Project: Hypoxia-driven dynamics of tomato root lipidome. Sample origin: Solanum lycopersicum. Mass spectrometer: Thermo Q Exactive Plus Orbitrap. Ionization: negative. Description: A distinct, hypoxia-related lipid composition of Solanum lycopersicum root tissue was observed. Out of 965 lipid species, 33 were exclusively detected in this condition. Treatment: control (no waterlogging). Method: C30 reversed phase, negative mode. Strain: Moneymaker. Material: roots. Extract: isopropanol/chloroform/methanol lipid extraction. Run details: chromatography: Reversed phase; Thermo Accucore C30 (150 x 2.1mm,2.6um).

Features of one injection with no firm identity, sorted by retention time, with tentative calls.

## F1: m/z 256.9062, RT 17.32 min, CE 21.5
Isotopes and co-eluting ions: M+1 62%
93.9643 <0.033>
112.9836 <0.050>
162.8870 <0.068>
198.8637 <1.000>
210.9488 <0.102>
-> Likely inorganic or metal-containing ion. A better scan would help confirm this.

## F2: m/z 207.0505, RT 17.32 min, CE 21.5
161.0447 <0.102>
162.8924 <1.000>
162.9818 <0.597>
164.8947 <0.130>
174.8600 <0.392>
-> Likely inorganic or metal-containing ion. The spectrum may be mixed.

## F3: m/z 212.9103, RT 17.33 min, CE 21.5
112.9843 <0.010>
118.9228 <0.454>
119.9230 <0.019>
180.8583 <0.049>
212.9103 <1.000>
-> Likely inorganic or metal-containing ion.

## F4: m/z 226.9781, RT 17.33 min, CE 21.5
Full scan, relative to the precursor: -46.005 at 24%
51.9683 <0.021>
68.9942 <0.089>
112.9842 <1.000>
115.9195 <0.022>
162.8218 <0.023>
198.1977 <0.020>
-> Likely inorganic or metal-containing ion. A better scan would help confirm this.

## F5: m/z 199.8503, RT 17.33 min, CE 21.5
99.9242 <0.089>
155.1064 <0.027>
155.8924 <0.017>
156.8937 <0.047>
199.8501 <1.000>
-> Likely inorganic or metal-containing ion.

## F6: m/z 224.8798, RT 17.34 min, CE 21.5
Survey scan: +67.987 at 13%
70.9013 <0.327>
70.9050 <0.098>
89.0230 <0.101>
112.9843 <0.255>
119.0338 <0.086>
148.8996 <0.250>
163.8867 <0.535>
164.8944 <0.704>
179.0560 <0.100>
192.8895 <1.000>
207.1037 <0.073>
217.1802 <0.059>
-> Likely inorganic or metal-containing ion.

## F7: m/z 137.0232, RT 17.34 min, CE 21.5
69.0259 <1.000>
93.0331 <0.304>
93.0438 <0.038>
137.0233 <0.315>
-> Likely inorganic or metal-containing ion. A better scan would help confirm this. The spectrum may be mixed.

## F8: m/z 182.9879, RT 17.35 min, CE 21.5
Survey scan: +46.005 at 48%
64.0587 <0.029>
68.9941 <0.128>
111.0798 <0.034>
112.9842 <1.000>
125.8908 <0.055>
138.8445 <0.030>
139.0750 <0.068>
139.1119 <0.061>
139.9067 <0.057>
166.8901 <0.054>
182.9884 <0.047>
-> Likely inorganic or metal-containing ion.
